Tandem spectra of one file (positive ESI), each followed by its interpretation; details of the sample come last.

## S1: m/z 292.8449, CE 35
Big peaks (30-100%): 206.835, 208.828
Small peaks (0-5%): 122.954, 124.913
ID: Reads as inorganic or metal-containing ion. Observed at 10.7 min.

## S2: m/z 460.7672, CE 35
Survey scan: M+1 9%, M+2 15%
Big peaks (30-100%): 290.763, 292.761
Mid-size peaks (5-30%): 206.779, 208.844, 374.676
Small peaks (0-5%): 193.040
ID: Reads as inorganic or metal-containing ion. Observed at 10.8 min.

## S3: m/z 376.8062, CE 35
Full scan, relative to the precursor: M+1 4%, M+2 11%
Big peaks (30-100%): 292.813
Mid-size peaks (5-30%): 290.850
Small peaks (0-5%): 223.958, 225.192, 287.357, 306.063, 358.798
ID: Reads as inorganic or metal-containing ion. Observed at 10.9 min.

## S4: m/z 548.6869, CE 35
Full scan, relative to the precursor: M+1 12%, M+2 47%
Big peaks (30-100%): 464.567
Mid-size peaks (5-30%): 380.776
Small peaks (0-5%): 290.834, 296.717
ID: Reads as inorganic or metal-containing ion. Observed at 11.0 min.

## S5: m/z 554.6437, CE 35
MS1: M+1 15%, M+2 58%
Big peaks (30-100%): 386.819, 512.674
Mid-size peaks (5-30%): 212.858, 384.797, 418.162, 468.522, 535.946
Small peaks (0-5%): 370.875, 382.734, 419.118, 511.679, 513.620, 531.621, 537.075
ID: Reads as inorganic or metal-containing ion. Observed at 11.0 min.

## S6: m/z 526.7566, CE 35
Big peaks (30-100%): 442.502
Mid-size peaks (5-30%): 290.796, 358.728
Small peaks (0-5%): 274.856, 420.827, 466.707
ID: Reads as inorganic or metal-containing ion. The spectrum may be mixed. Observed at 11.2 min.

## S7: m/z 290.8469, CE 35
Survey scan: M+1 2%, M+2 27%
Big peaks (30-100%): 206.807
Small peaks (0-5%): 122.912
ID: Reads as inorganic or metal-containing ion. A better scan would help confirm this. Observed at 11.2 min.

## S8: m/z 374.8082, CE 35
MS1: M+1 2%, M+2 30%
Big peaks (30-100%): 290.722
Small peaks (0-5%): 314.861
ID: Reads as inorganic or metal-containing ion. A better scan would help confirm this. Observed at 11.2 min.

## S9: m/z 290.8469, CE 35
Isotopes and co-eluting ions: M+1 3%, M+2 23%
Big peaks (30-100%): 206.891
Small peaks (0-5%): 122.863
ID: Reads as inorganic or metal-containing ion. A better scan would help confirm this. Observed at 11.2 min.

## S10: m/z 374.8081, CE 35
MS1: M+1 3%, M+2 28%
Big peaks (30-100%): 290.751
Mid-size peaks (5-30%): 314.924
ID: Reads as inorganic or metal-containing ion. A better scan would help confirm this. Observed at 11.2 min.

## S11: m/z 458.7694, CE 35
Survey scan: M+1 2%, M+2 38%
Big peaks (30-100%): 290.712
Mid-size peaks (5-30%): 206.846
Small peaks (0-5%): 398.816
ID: Reads as inorganic or metal-containing ion. A better scan would help confirm this. Observed at 11.2 min.

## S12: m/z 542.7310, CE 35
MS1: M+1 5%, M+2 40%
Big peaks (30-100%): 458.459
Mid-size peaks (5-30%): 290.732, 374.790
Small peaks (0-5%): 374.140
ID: Reads as inorganic or metal-containing ion. A better scan would help confirm this. Observed at 11.2 min.

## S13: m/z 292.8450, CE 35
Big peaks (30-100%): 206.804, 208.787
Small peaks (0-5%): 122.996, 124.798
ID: Reads as inorganic or metal-containing ion. A better scan would help confirm this. Observed at 11.2 min.

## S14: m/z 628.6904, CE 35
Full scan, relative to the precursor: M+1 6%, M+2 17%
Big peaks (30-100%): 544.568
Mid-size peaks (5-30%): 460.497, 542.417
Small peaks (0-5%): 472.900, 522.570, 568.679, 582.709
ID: Reads as inorganic or metal-containing ion. Observed at 11.3 min.

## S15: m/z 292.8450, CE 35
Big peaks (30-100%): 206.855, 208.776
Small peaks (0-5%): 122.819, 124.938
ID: Reads as inorganic or metal-containing ion. A better scan would help confirm this. Observed at 11.3 min.

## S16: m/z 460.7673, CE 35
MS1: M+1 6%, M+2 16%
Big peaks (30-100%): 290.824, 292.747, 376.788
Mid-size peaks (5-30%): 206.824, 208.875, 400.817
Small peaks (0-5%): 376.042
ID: Reads as inorganic or metal-containing ion. Observed at 11.4 min.

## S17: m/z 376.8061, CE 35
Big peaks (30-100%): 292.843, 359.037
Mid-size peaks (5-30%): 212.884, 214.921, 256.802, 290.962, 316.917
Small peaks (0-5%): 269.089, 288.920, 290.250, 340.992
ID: Reads as inorganic or metal-containing ion. Observed at 11.4 min.

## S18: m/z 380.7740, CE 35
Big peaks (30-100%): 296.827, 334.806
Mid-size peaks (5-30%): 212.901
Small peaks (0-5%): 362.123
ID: Reads as inorganic or metal-containing ion. Observed at 11.4 min.

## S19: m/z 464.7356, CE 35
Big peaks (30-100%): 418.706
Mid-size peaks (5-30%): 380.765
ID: Reads as inorganic or metal-containing ion. Observed at 11.4 min.

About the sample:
Listed for the study as a whole: Petroselinum crispum, blank sample
Acquired on: LTQ-FT (Thermo Fisher Scientific)
This injection: treatment: greenhouse grown; tissue: shoot; organism: Petroselinum crispum; cultivar: Paramount
Data set: LC-MS analysis of parsley
Accession: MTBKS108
